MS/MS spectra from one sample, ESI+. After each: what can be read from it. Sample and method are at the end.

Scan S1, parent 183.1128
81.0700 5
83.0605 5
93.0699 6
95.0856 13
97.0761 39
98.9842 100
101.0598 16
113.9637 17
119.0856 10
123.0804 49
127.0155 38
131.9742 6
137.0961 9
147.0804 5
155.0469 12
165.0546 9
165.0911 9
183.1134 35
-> Tentative composition C9H15N2O2+. Some main peaks are unassigned, so the spectrum may be mixed. RT = 5.5 min

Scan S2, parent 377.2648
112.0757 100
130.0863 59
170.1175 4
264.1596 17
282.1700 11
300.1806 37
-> Ion C18H37N2O6+, likely [M+H]+ of C18H36N2O6; structure open. RT = 5.7 min.
Fragment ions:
- m/z 112.0757 C6H10NO+
- m/z 130.0863 C6H12NO2+
- m/z 170.1175 C9H16NO2+
- m/z 264.1596 C15H22NO3+
- m/z 282.1700 C15H24NO4+
- m/z 300.1806 C15H26NO5+
Candidates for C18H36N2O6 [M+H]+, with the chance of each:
- 4,7,13,16,21,24-hexaoxa-1,10-diazabicyclo[8.8.8]hexacosane, C1COCCN2CCOCCOCCN(CCO1)CCOCCOCC2, p=0.14
- CNC(=O)CCOCCCCOCCNC(=O)CCCOCCCOC, p=0.04
- CCCCOCCCC(=O)NCCOCCOCCNC(=O)COCC, p=0.03
- something else, p=0.79

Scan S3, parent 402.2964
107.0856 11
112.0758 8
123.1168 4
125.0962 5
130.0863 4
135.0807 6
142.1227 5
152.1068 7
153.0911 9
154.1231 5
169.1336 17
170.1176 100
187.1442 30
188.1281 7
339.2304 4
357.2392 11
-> Ranked ion formulas (unconfirmed): C20H40N3O5+, score 0.35. Losses from the precursor: C2H7N to 357.2392. By mass alone: 170.1176 C9H16NO2+, 169.1336 C9H17N2O+, 154.1231 C9H16NO+, 153.0911 C9H13O2+, 152.1068 C9H14NO+, 135.0807 C9H11O+, 125.0962 C8H13O+, 112.0758 C6H10NO+, 107.0856 C8H11+. RT = 6.5 min

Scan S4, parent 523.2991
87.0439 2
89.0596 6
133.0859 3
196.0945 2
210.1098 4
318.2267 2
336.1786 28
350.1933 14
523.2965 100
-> Ion C25H44N2NaO8+, likely [M+Na]+ of C25H44N2O8; structure open. This ion alone may not settle the call. RT = 6.6 min.
Fragment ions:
- m/z 87.0439 C4H7O2+
- m/z 89.0596 C4H9O2+
- m/z 133.0859 C6H13O3+
- m/z 196.0945 C8H15NNaO3+
- m/z 210.1098 C9H17NNaO3+
- m/z 336.1786 C16H27NNaO5+
- m/z 350.1933 C17H29NNaO5+
- m/z 523.2965 C25H44N2NaO8+ precursor

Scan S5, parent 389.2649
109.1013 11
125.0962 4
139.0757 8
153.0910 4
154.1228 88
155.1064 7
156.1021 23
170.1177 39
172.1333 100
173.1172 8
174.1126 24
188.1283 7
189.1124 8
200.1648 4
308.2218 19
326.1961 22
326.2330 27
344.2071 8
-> Ion C19H37N2O6+, likely [M+NH4]+ of C19H33NO6; structure open. RT = 6.9 min.
Fragment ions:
- m/z 109.1013 C8H13+
- m/z 125.0962 C8H13O+
- m/z 139.0757 C8H11O2+
- m/z 154.1228 C9H16NO+
- m/z 155.1064 C9H15O2+
- m/z 156.1021 C8H14NO2+
- m/z 170.1177 C9H16NO2+
- m/z 172.1333 C9H18NO2+
- m/z 173.1172 C9H17O3+
- m/z 174.1126 C8H16NO3+
- m/z 188.1283 C9H18NO3+
- m/z 189.1124 C9H17O4+
- m/z 308.2218 C18H30NO3+
- m/z 326.1961 C17H28NO5+
- m/z 326.2330 C18H32NO4+
- m/z 344.2071 C17H30NO6+

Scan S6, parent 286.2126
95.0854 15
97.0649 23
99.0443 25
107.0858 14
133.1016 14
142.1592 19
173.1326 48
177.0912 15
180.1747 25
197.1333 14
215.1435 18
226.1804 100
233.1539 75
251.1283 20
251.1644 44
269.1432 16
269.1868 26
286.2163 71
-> Losses from the precursor: NH3 to 269.1868. By mass alone: 142.1592 C9H20N+, 133.1016 C10H13+, 107.0858 C8H11+, 99.0443 C5H7O2+, 97.0649 C6H9O+, 95.0854 C7H11+. RT = 7.0 min

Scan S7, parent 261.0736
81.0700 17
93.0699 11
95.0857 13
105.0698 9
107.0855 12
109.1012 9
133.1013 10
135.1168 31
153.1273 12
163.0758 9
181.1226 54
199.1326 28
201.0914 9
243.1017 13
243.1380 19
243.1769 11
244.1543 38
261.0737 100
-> By mass alone: 133.1013 C10H13+, 109.1012 C8H13+, 107.0855 C8H11+, 105.0698 C8H9+, 95.0857 C7H11+, 93.0699 C7H9+, 81.0700 C6H9+. RT = 7.1 min

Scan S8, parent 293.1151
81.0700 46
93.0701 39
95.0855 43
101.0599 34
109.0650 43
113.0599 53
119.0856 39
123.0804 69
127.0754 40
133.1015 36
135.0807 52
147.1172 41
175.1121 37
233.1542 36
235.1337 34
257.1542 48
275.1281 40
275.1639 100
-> Tentative composition C14H22KO4+. This ion alone may not settle the call. RT = 7.1 min.
Fragment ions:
- m/z 81.0700 C6H9+
- m/z 93.0701 C7H9+
- m/z 95.0855 C7H11+
- m/z 101.0599 C5H9O2+
- m/z 109.0650 C7H9O+
- m/z 113.0599 C6H9O2+
- m/z 119.0856 C9H11+
- m/z 123.0804 C8H11O+
- m/z 127.0754 C7H11O2+
- m/z 133.1015 C10H13+
- m/z 135.0807 C9H11O+
- m/z 147.1172 C11H15+
- m/z 175.1121 C12H15O+
- m/z 235.1337 C14H19O3+

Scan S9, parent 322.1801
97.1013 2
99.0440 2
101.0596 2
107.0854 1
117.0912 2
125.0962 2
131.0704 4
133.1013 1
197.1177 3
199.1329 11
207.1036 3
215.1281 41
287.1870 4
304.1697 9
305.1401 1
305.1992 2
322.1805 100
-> Losses from the precursor: H2O to 304.1697. By mass alone: 131.0704 C6H11O3+, 125.0962 C8H13O+, 117.0912 C6H13O2+, 97.1013 C7H13+. RT = 7.8 min

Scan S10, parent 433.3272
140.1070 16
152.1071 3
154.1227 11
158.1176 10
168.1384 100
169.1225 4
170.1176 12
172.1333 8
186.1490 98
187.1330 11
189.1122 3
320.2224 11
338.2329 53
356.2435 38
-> Tentative composition C22H45N2O6+. RT = 7.9 min.
Fragment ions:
- m/z 140.1070 C8H14NO+
- m/z 154.1227 C9H16NO+
- m/z 158.1176 C8H16NO2+
- m/z 168.1384 C10H18NO+
- m/z 169.1225 C10H17O2+
- m/z 170.1176 C9H16NO2+
- m/z 172.1333 C9H18NO2+
- m/z 186.1490 C10H20NO2+
- m/z 187.1330 C10H19O3+
- m/z 320.2224 C19H30NO3+
- m/z 338.2329 C19H32NO4+
- m/z 356.2435 C19H34NO5+

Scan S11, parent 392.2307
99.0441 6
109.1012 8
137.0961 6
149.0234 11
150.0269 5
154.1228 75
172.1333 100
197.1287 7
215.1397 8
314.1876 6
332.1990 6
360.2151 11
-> By mass alone: 172.1333 C9H18NO2+, 154.1228 C9H16NO+, 137.0961 C9H13O+, 109.1012 C8H13+, 99.0441 C5H7O2+. RT = 7.9 min

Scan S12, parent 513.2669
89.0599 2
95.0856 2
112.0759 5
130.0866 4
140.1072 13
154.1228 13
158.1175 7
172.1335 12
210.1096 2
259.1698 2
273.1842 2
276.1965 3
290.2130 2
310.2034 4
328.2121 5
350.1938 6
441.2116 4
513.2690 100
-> The ion is C24H42NaO10+. This ion alone may not settle the call. RT = 8.2 min

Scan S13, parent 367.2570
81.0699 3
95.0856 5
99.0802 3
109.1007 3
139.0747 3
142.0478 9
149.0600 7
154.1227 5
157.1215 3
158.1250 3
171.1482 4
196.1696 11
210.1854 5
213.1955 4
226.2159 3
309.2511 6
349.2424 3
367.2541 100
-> By mass alone: 154.1227 C9H16NO+, 99.0802 C6H11O+, 95.0856 C7H11+, 81.0699 C6H9+. RT = 8.5 min

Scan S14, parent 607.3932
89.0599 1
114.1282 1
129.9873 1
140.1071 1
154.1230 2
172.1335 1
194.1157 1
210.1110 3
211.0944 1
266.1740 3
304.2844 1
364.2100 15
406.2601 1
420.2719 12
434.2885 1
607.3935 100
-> By mass alone: 172.1335 C9H18NO2+, 154.1230 C9H16NO+, 114.1282 C7H16N+. RT = 9.2 min

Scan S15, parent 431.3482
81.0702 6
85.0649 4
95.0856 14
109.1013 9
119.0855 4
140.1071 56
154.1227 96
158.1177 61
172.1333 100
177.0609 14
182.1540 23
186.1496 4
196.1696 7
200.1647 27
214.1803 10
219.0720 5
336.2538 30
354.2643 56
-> Tentative composition C23H47N2O5+. RT = 9.3 min.
Fragment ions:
- m/z 81.0702 C6H9+
- m/z 95.0856 C7H11+
- m/z 109.1013 C8H13+
- m/z 140.1071 C8H14NO+
- m/z 154.1227 C9H16NO+
- m/z 158.1177 C8H16NO2+
- m/z 172.1333 C9H18NO2+
- m/z 182.1540 C11H20NO+
- m/z 196.1696 C12H22NO+
- m/z 200.1647 C11H22NO2+
- m/z 214.1803 C12H24NO2+
- m/z 336.2538 C20H34NO3+
- m/z 354.2643 C20H36NO4+

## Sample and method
Source given for the study: environmental samples
Instrument: Q Exactive
Preparation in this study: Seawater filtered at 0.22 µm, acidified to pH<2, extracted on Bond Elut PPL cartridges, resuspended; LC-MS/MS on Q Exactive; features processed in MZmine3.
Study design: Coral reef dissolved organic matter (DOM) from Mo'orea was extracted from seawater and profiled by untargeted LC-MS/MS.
Setting: coral reef, Mo'orea
Material: seawater DOM (PPL extract)
Method: Q Exactive LC-MS/MS, PPL extract
Data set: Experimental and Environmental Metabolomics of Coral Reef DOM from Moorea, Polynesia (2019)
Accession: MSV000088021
